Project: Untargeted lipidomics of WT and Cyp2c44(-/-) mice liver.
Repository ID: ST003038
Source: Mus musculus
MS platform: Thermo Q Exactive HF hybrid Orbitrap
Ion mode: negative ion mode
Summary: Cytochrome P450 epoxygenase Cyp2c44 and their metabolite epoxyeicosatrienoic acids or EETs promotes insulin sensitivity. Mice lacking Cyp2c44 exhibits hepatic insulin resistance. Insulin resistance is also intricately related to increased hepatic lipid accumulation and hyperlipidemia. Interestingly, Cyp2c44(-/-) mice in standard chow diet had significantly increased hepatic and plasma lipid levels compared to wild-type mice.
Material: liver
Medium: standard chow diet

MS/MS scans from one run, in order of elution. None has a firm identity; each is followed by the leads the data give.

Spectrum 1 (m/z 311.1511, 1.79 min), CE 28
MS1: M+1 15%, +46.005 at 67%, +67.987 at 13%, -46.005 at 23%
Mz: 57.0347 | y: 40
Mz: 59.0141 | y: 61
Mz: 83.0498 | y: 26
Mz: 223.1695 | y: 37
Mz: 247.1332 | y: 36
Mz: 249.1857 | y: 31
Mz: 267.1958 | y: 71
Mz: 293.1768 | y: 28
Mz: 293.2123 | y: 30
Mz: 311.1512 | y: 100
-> Main product ions: 83.0498 C5H7O-, 59.0141 C2H3O2-, 57.0347 C3H5O-. Ion formula probably C16H23O6-.

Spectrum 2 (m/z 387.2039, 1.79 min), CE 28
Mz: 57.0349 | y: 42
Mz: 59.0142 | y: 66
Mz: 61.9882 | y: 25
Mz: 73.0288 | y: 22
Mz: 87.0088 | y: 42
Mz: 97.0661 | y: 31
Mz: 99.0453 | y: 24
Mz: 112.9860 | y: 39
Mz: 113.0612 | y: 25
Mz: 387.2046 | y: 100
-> Fragments with one fitting formula: 113.0612 C6H9O2-, 97.0661 C6H9O-, 87.0088 C3H3O3-, 59.0142 C2H3O2-, 57.0349 C3H5O-. Candidate ion formulas, none certain: C20H27N4O4- 0.40. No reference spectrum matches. The spectrum may be mixed.

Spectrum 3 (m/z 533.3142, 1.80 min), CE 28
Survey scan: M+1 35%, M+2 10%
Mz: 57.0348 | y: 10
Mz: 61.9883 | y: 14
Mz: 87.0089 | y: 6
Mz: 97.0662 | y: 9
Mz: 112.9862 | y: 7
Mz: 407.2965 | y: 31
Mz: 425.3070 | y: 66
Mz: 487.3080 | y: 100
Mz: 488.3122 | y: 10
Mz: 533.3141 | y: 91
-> Neutral losses: CH2O2 to 487.3080. Fragments with one fitting formula: 97.0662 C6H9O-, 87.0089 C3H3O3-, 57.0348 C3H5O-. Candidate ion formulas, none certain: C31H41N4O4- 0.42. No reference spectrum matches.

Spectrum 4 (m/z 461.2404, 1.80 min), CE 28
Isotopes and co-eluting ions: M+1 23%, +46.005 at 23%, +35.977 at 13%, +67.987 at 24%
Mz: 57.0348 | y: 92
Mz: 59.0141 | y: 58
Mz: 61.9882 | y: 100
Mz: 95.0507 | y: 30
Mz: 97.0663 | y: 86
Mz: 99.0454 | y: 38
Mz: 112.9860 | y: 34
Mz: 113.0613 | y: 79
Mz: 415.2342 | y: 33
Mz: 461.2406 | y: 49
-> Neutral losses: CH2O2 to 415.2342. Peaks explained: 97.0663 C6H9O-, 57.0348 C3H5O-. Ion formula probably C22H37O10-.

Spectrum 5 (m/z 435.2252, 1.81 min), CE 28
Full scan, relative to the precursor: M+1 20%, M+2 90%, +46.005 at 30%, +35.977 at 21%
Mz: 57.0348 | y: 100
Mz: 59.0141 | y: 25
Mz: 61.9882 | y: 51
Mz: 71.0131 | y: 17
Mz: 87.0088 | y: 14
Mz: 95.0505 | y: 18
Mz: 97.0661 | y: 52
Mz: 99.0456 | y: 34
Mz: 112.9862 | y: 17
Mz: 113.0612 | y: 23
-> Fragments with one fitting formula: 113.0612 C6H9O2-, 99.0456 C5H7O2-, 97.0661 C6H9O-, 59.0141 C2H3O2-, 57.0348 C3H5O-. Candidate ion formulas, none certain: C21H31N4O6- 0.25. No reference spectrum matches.

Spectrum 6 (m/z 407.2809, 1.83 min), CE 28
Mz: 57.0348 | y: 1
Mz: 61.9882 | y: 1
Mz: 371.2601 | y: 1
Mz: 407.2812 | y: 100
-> Neutral losses: 2 H2O to 371.2601. Peaks explained: 371.2601 C24H35O3-, 57.0348 C3H5O-. The ion is C24H39O5-. The spectrum may be mixed.

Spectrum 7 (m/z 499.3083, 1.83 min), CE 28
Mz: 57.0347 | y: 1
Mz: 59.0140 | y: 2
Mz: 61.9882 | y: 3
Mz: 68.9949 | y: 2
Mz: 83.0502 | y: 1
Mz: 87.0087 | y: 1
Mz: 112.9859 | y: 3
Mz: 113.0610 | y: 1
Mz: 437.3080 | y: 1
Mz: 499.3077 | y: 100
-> Fragments with one fitting formula: 113.0610 C6H9O2-, 87.0087 C3H3O3-, 83.0502 C5H7O-, 59.0140 C2H3O2-, 57.0347 C3H5O-. No formula scored well. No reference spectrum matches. The spectrum may be mixed.

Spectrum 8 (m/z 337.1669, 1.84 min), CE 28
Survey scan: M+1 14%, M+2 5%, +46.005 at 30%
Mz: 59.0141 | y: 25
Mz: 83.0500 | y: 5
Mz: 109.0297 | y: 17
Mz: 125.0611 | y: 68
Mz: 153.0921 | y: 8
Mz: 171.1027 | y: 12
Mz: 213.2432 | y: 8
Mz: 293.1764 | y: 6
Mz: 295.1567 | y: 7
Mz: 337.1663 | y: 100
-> Neutral losses: C2H2O to 295.1567. Ion formula probably C18H25O6-.

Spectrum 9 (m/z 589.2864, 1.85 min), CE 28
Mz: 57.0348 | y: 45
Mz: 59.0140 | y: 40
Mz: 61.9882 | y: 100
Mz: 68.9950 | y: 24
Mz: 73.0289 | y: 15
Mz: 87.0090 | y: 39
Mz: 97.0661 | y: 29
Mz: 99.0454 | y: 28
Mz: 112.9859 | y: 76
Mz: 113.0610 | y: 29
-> Fragments with one fitting formula: 113.0610 C6H9O2-, 97.0661 C6H9O-, 87.0090 C3H3O3-, 59.0140 C2H3O2-, 57.0348 C3H5O-. No formula scored well. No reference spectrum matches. The spectrum may be mixed.

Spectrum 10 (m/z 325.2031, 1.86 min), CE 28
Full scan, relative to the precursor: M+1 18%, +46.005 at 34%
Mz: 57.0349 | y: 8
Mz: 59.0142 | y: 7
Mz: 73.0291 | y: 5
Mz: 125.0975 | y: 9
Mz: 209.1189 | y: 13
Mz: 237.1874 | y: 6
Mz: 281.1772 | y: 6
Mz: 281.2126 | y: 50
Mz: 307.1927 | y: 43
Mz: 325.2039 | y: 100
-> Neutral losses: H2O to 307.1927, CO2 to 281.2126. Peaks explained: 307.1927 C18H27O4-, 281.2126 C17H29O3-. Ion C18H29O5-, likely [M-H]- of C18H30O5; structure open.

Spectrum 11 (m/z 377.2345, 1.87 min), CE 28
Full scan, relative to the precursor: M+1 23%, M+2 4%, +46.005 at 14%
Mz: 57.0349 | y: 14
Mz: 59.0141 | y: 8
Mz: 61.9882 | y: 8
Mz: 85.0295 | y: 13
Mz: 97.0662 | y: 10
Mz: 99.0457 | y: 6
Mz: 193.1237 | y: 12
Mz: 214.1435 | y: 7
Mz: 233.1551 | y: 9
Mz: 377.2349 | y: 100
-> Fragments: 193.1237 C12H17O2-, 97.0662 C6H9O-, 85.0295 C4H5O2-, 57.0349 C3H5O-. Ion formula probably C22H33O5-.

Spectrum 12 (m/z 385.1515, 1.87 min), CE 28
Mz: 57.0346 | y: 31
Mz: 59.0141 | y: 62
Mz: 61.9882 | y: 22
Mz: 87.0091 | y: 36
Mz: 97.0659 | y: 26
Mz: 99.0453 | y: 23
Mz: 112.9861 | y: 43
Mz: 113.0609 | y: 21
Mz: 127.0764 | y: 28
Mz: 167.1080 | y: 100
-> Fragments with one fitting formula: 127.0764 C7H11O2-, 97.0659 C6H9O-, 87.0091 C3H3O3-, 59.0141 C2H3O2-, 57.0346 C3H5O-. No formula scored well. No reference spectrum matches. The spectrum may be mixed.

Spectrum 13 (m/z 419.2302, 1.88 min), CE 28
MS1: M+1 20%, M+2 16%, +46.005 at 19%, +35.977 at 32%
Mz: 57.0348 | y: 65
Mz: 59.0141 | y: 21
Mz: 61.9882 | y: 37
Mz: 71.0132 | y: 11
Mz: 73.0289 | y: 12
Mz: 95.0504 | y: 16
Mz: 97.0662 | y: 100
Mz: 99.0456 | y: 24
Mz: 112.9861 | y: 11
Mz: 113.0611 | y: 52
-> Ion formula probably C20H35O9-. Another ion of the same compound would help confirm this.

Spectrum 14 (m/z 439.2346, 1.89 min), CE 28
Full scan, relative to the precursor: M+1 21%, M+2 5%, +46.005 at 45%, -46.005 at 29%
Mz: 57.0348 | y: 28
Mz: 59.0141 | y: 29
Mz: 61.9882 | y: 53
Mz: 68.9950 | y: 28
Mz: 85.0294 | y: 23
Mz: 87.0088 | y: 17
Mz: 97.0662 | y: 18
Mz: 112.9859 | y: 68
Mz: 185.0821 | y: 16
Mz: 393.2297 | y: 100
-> Neutral losses: CH2O2 to 393.2297. Peaks explained: 393.2297 C22H33O6-, 59.0141 C2H3O2-, 57.0348 C3H5O-. Ion formula probably C23H35O8-.

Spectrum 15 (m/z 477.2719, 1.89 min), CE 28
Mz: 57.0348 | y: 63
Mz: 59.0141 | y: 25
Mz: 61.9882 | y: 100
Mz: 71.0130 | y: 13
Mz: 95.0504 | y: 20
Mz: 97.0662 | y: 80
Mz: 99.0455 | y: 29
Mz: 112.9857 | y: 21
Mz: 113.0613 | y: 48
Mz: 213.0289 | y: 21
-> Fragments with one fitting formula: 113.0613 C6H9O2-, 99.0455 C5H7O2-, 97.0662 C6H9O-, 59.0141 C2H3O2-, 57.0348 C3H5O-. Candidate ion formulas, none certain: C24H37N4O6- 0.16. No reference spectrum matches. The spectrum may be mixed.
